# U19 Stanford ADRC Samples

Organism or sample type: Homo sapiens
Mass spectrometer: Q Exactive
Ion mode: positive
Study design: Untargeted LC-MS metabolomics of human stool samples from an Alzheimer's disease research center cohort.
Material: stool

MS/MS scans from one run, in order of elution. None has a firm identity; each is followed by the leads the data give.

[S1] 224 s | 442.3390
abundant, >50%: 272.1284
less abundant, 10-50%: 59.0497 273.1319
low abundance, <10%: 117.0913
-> Ion formula probably C21H48NO8+. A better scan would help confirm this. Some main peaks are unassigned, so the spectrum may be mixed.

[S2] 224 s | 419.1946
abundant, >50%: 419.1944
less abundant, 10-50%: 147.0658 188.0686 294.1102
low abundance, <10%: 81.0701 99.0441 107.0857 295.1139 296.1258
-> Ion formula probably C23H28N2NaO4+. Estimated probability 0.60.

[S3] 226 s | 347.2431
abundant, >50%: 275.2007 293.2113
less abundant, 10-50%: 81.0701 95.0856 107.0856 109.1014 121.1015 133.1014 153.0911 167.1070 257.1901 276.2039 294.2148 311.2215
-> Precursor loses 2 H2O to 311.2215, 3 H2O to 293.2113. C18H35O6+; most likely C18H34O6 as [M+H]+. No structure assigned. Likely class: Fatty Acyls. Estimated probability 1.00.
Candidates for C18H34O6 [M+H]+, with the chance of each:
- Phloionic acid, O=C(O)CCCCCCCC(O)C(O)CCCCCCCC(=O)O (0.30)
- none of these (0.70)
